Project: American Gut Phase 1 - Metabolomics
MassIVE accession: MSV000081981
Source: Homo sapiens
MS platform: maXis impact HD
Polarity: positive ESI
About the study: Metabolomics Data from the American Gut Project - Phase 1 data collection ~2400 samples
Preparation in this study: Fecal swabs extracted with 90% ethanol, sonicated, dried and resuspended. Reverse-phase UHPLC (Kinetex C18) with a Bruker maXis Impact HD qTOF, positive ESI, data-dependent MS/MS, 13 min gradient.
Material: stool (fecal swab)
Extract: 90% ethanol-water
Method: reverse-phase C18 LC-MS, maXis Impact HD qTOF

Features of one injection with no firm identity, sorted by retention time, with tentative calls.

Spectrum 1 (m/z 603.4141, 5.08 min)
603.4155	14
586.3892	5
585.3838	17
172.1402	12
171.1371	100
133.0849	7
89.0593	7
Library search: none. Ranked ion formulas (unconfirmed): C38H55N2O4+ 0.39. Low-mass fragments fit 89.0593 C4H9O2+.

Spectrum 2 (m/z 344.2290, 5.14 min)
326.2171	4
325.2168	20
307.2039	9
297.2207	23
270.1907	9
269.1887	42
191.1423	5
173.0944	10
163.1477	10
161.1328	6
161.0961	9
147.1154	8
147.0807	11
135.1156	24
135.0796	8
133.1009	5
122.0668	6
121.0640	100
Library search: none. Formula: undetermined. Low-mass fragments fit 163.1477 C12H19+, 147.1154 C11H15+, 135.1156 C10H15+.

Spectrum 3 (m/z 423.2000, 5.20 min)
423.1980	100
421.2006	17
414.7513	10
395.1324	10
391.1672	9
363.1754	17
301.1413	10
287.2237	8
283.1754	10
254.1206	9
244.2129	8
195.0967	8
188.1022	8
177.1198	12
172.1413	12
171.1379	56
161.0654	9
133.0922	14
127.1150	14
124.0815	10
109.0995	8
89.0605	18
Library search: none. Formula: undetermined. Neutral losses: C2H4O2 to 363.1754. Low-mass fragments fit 171.1379 C10H19O2+.

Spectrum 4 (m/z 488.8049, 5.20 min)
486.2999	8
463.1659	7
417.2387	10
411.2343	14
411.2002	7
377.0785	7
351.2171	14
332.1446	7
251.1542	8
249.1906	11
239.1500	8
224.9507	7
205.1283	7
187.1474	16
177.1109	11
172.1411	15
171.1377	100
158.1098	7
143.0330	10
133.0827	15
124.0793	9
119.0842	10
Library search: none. Formula: undetermined. Low-mass fragments fit 171.1377 C10H19O2+, 119.0842 C9H11+.

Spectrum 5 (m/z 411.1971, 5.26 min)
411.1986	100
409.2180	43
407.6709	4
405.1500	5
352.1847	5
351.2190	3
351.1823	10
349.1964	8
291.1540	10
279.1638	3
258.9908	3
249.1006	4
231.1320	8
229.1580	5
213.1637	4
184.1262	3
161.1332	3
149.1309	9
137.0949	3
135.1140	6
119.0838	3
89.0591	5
Ion formula probably C19H32NaO8+. This scan alone may not settle the call.

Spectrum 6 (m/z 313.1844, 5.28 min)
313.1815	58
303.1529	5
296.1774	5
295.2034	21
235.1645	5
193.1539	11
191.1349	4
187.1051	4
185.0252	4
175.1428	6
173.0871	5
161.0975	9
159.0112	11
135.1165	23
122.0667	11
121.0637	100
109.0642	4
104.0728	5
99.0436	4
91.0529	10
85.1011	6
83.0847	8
Likely formula C17H28O3S ([M+H]+, ion C17H29O3S+). This scan alone may not settle the call.

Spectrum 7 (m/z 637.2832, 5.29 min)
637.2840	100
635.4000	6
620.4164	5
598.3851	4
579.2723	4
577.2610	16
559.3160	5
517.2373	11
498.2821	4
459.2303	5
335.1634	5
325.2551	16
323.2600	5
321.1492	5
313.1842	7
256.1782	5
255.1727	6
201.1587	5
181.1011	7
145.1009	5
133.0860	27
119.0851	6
Peaks explained: 335.1634 C22H23O3+, 313.1842 C13H29O8+, 255.1727 C18H23O+, 181.1011 C14H13+, 133.0860 C6H13O3+, 119.0851 C9H11+. Ion formula probably C30H46NaO13+.

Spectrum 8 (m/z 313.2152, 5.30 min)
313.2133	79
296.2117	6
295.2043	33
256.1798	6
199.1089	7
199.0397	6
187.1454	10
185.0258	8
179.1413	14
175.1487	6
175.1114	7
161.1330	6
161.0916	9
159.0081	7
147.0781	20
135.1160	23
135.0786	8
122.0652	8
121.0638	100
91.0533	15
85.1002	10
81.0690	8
Peaks explained: 295.2043 C21H27O+, 121.0638 C8H9O+. Likely formula C21H28O2 ([M+H]+, ion C21H29O2+).
Chance of each structure for C21H28O2 [M+H]+: 48% Delta(1)-progesterone, CC(=O)C1CCC2C3CCC4=CC(=O)C=CC4(C)C3CCC12C; 5% CCCC12CCC3C(CCC4=CC(=O)C=CC43C)C1CCC2=O; 5% 18-hydroxypregna-1,4,20-trien-3-one, C=CC1CCC2C3CCC4=CC(=O)C=CC4(C)C3CCC12CO; 42% not listed
